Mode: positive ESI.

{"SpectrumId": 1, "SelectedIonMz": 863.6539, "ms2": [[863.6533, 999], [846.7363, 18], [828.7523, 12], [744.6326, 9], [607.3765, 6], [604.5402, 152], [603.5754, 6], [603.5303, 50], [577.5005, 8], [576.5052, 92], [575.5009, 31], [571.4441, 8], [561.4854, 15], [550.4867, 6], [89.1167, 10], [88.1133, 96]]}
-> Best ion formula, uncertain: C53H92KO6+. Retention time: 9.8 min.
Peak assignments: 863.6533 C53H92KO6+ precursor | 604.5402 C39H72O4+• | 603.5303 C41H72K+ | 577.5005 C40H65O2+ | 576.5052 C39H69K+•

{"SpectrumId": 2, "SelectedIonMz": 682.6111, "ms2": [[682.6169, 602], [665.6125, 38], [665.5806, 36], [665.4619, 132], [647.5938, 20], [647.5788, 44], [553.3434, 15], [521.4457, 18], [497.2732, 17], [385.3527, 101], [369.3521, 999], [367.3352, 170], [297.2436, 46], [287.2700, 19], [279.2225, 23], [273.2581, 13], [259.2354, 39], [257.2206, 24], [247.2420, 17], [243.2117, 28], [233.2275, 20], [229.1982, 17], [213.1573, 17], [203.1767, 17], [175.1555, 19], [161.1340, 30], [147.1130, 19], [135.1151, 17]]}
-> Probably CE 18:2;O, C45H76O3, as [M+NH4]+. A better scan would help confirm this. Retention time: 9.9 min.
Peak assignments: 682.6169 C45H80NO3+ precursor | 647.5788 C45H75O2+ | 369.3521 C27H45+ | 367.3352 C27H43+ | 297.2436 C18H33O3+

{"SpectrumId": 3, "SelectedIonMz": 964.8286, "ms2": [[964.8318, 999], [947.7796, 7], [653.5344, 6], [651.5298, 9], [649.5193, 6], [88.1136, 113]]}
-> Best ion formula, uncertain: C62H110NO6+. A better scan would help confirm this. Retention time: 9.9 min.

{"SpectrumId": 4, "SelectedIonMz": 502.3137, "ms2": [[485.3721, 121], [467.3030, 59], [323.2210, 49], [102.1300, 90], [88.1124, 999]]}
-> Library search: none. Tentative formulas, best first: C22H49NO9P+ (score 0.40, explains 69%); C27H45NNaO6+ (score 0.08, explains 69%). Fragments with one fitting formula: 88.1124 C5H14N+. Retention time: 10.0 min.

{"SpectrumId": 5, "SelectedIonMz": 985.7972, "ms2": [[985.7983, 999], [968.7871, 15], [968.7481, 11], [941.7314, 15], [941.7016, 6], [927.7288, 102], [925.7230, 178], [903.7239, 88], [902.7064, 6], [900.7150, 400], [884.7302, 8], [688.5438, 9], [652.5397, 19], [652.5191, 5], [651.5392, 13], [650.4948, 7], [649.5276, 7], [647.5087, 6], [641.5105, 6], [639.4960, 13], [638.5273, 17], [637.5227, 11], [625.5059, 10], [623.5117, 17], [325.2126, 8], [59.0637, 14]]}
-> Composition C63H105N2O6+; not identified further. Another ion of the same compound would help confirm this. Retention time: 10.0 min.

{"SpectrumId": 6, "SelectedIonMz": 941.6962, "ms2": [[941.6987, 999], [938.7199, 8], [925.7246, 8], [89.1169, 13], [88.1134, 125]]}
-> Best ion formula, uncertain: C59H98KO6+. Another ion of the same compound would help confirm this. Retention time: 10.0 min.

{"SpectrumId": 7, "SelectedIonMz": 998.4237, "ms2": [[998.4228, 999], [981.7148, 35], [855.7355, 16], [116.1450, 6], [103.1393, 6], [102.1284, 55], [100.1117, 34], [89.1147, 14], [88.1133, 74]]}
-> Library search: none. No confident formula. Fragments with one fitting formula: 102.1284 C6H16N+, 100.1117 C6H14N+. Retention time: 10.5 min.

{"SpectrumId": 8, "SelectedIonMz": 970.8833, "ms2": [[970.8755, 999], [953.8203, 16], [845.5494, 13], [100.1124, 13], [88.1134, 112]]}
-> Best ion formula, uncertain: C62H116NO6+. Retention time: 10.5 min.

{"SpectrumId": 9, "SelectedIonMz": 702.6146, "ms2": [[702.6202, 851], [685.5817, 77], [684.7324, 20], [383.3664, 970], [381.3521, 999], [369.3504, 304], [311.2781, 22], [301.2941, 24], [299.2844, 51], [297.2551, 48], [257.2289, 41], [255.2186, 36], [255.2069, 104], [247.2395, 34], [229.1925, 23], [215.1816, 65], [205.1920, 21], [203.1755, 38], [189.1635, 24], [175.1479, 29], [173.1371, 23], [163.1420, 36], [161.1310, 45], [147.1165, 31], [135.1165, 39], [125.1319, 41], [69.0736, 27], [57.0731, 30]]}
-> Tentatively SE 28:1/20:5, CCC=CCC=CCC=CCC=CCC=CCCCC(=O)OC1CCC2(C)C(=CCC3C2CCC2(C)C(C(C)CCC(C)C(C)C)CCC32)C1 or a related isomer (C48H76O2, [M+NH4]+). Likely class: Steroids and steroid derivatives. Retention time: 10.5 min.
Peak assignments: 702.6202 C48H80NO2+ precursor | 383.3664 C28H47+ | 381.3521 C28H45+ | 369.3504 C27H45+ | 125.1319 C9H17+
Possible structures for C48H76O2 [M+NH4]+ (probability): SE 28:1/20:5, CCC=CCC=CCC=CCC=CCC=CCCCC(=O)OC1CCC2(C)C(=CCC3C2CCC2(C)C(C(C)CCC(C)C(C)C)CCC32)C1 0.54 | none of these 0.46

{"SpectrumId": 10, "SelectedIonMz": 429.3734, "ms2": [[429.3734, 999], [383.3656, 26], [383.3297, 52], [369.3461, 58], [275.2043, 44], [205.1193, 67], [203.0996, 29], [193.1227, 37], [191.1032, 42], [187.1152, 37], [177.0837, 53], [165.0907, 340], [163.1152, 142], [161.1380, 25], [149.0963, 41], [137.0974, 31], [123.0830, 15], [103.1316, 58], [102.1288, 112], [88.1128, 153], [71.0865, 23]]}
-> Composition C29H49O2+; not identified further. Retention time: 10.8 min.

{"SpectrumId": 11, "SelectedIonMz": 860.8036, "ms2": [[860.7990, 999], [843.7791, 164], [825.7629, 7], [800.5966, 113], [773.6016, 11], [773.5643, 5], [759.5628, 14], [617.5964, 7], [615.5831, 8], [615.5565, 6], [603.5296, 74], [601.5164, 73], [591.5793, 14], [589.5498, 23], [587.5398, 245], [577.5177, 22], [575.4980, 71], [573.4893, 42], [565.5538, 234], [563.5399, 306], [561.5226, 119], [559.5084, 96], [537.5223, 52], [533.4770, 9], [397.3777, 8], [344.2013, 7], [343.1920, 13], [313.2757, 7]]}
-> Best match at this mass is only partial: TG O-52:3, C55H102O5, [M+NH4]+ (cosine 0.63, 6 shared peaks). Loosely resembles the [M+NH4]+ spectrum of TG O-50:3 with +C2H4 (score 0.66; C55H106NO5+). No confident formula. Mass differences fit NH3 to 843.7791. Retention time: 10.8 min.

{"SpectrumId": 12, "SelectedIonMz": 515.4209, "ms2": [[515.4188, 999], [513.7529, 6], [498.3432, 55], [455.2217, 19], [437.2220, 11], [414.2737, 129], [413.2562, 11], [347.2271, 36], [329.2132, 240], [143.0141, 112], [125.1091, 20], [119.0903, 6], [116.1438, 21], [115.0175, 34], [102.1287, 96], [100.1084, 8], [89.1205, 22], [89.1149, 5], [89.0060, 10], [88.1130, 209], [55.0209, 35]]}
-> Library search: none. No confident formula. Fragments with one fitting formula: 116.1438 C7H18N+, 102.1287 C6H16N+, 88.1130 C5H14N+. Retention time: 11.1 min.

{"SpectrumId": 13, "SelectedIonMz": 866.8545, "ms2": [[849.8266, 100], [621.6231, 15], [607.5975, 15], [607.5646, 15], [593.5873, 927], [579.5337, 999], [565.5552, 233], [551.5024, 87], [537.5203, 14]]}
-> Composition C55H112NO5+; not identified further. Likely class: Glycerolipids. Retention time: 11.4 min.
Peak assignments: 849.8266 C55H109O5+ | 593.5873 C39H77O3+ | 565.5552 C37H73O3+

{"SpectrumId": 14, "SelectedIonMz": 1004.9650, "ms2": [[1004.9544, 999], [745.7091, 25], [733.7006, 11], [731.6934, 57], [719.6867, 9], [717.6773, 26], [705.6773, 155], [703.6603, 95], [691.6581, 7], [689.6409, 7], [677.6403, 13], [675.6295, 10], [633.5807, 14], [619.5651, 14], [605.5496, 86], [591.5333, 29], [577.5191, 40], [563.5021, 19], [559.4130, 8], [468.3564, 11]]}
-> Best ion formula, uncertain: C64H126NO6+. Retention time: 12.0 min.
Peak assignments: 1004.9544 C64H126NO6+ precursor | 745.7091 C49H93O4+ | 731.6934 C48H91O4+ | 717.6773 C47H89O4+ | 705.6773 C46H89O4+ | 703.6603 C46H87O4+ | 691.6581 C45H87O4+ | 675.6295 C44H83O4+ | 633.5807 C41H77O4+ | 619.5651 C40H75O4+ | 605.5496 C39H73O4+ | 591.5333 C38H71O4+ | 577.5191 C37H69O4+ | 563.5021 C36H67O4+

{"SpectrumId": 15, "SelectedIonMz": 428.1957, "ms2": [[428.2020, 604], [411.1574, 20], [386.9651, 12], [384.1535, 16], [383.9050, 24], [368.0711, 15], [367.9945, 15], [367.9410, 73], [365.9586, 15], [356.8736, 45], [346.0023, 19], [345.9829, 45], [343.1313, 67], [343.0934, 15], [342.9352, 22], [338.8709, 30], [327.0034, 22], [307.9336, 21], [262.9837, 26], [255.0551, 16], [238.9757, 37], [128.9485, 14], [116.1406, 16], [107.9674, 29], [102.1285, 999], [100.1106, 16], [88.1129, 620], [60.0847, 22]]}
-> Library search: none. No confident formula. Fragments with one fitting formula: 102.1285 C6H16N+, 88.1129 C5H14N+. Retention time: 12.2 min.

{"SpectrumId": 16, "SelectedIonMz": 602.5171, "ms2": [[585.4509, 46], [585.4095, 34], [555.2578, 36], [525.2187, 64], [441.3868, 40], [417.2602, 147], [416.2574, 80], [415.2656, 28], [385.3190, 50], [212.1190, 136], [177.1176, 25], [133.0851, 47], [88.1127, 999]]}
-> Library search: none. Tentative formulas, best first: C38H68NO4+ (score 0.10, explains 41%). Fragments with one fitting formula: 88.1127 C5H14N+. Retention time: 13.4 min.

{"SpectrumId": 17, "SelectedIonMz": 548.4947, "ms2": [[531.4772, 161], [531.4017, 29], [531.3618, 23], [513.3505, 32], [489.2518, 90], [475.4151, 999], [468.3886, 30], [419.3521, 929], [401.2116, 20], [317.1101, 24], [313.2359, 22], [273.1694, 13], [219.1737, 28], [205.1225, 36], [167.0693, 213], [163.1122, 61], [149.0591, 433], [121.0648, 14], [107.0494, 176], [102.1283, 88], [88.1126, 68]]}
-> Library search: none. No confident formula. Fragments with one fitting formula: 163.1122 C11H15O+, 107.0494 C7H7O+, 102.1283 C6H16N+, 88.1126 C5H14N+. Retention time: 14.3 min.

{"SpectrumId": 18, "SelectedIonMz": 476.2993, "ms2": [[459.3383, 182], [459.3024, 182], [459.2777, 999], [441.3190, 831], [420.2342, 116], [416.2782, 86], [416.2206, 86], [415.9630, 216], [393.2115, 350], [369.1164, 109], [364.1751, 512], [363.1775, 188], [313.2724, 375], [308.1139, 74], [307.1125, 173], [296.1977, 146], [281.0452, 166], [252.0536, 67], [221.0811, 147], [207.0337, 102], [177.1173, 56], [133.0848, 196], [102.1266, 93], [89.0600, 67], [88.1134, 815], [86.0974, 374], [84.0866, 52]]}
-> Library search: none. No confident formula. Fragments with one fitting formula: 89.0600 C4H9O2+, 86.0974 C5H12N+. Often a marker: 86.0974 (leucine or isoleucine immonium); isomers are possible. Retention time: 14.3 min.

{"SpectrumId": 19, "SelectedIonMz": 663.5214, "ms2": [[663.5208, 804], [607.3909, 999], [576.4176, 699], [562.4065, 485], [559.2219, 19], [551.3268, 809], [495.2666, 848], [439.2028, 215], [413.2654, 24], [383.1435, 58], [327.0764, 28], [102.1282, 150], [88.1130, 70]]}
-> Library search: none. No confident formula. Fragments with one fitting formula: 102.1282 C6H16N+, 88.1130 C5H14N+. Retention time: 15.0 min.

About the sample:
Species: Rattus norvegicus
Study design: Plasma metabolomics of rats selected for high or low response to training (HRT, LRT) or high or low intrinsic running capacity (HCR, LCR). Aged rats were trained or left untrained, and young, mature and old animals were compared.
Strain: high capacity runner (HCR)
Time: 14 week of age
Sex: Male
Material: plasma
Method: RP LC-QTOF
Treatment: untrained control
Dataset: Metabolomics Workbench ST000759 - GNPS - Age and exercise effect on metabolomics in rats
